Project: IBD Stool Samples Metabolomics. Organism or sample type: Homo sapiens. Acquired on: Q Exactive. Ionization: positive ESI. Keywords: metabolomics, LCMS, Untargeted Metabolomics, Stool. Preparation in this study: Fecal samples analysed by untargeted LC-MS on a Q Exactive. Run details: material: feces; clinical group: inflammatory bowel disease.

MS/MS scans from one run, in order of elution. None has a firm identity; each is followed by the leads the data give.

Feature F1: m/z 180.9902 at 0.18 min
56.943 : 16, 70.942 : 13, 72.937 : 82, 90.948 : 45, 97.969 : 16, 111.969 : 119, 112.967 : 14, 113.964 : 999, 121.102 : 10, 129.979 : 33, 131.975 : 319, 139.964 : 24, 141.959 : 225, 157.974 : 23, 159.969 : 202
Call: Likely inorganic or metal-containing ion.

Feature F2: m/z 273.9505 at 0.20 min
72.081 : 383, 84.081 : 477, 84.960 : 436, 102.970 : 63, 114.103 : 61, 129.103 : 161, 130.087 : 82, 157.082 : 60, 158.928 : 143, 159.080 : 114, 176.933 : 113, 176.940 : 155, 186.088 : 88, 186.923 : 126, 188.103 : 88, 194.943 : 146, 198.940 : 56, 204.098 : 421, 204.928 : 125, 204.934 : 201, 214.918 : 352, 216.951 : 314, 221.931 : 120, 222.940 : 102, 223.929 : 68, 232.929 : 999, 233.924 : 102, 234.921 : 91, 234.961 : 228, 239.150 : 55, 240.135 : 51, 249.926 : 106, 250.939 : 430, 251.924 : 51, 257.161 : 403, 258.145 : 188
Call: Likely inorganic or metal-containing ion.

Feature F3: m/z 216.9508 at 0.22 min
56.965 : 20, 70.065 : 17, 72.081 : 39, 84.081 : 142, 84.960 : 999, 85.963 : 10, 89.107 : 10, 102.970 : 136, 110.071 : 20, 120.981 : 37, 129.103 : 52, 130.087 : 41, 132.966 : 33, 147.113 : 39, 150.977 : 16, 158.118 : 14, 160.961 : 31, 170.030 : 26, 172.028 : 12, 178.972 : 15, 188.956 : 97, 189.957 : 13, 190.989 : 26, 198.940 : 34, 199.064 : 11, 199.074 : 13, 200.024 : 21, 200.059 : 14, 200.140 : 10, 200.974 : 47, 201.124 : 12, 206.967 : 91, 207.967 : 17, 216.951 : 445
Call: No formula scored well. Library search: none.

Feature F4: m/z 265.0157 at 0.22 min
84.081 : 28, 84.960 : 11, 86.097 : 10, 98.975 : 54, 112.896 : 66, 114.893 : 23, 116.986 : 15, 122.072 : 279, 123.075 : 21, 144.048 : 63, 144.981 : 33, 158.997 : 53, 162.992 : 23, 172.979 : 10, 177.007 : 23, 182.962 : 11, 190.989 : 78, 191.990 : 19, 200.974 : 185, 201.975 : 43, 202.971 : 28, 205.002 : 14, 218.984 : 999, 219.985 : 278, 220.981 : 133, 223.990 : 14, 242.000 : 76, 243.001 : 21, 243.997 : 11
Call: Likely inorganic or metal-containing ion. A better scan would help confirm this.

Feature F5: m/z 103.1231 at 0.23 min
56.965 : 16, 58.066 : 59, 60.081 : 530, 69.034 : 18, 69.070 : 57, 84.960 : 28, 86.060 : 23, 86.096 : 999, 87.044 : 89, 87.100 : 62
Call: [M+H]+ of C5H14N2; best candidate, uncertain: Cadaverine, NCCCCCN.
Possible structures for C5H14N2 [M+H]+ (probability): Cadaverine, NCCCCCN: 0.68; not listed: 0.32
Assigned peaks: 86.096 = C5H12N+ (loss of NH3); 60.081 = C3H10N+ (loss of C2H5N); 58.066 = C3H8N+ (loss of C2H7N)

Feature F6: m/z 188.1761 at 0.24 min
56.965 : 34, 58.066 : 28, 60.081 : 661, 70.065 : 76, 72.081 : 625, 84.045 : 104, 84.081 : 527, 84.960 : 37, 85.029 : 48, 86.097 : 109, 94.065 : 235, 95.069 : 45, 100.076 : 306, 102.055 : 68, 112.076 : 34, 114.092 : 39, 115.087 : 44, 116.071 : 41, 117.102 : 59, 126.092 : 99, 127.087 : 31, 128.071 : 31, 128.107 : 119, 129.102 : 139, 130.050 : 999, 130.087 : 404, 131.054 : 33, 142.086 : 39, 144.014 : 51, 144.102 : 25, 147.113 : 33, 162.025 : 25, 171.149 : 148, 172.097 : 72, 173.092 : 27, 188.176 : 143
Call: Ion formula C9H22N3O+; adduct and structure open.
Possible structures (probability): N1-Acetylspermidine, CC(=O)NCCCNCCCCN as [M+H]+: 0.15; C[N+](C)(C)CC(=O)NCCCCN as [M]+ (in silico): 0.11; not listed: 0.74
Assigned peaks: 188.176 = C9H22N3O+ (precursor); 171.149 = C9H19N2O+ (loss of NH3); 129.102 = C6H13N2O+ (loss of C3H9N); 128.107 = C7H14NO+ (loss of C2H8N2); 117.102 = C5H13N2O+ (loss of C4H9N); 115.087 = C5H11N2O+ (loss of C4H11N); 100.076 = C5H10NO+ (loss of C4H12N2); 94.065 = C6H8N+ (loss of C3H14N2O); 86.097 = C5H12N+; 84.081 = C5H10N+; 84.045 = C4H6NO+; 72.081 = C4H10N+; 70.065 = C4H8N+; 60.081 = C3H10N+

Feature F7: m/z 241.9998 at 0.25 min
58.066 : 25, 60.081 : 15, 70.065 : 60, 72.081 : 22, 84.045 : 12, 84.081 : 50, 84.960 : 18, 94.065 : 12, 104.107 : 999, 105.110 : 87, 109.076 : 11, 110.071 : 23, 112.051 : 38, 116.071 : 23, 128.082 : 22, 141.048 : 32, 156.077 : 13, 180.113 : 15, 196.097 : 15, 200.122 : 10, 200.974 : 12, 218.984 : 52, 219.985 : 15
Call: Likely inorganic or metal-containing ion. A better scan would help confirm this.

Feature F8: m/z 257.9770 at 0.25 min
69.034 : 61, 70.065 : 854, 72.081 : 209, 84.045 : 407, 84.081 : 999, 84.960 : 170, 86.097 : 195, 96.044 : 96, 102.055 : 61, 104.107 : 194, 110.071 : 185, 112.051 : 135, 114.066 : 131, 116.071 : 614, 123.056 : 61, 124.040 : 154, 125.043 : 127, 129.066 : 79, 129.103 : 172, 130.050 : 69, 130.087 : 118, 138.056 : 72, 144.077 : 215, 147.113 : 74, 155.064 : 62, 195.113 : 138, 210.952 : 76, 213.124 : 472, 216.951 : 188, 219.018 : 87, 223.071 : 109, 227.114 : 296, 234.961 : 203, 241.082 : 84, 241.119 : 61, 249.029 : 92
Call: Likely inorganic or metal-containing ion. A better scan would help confirm this.
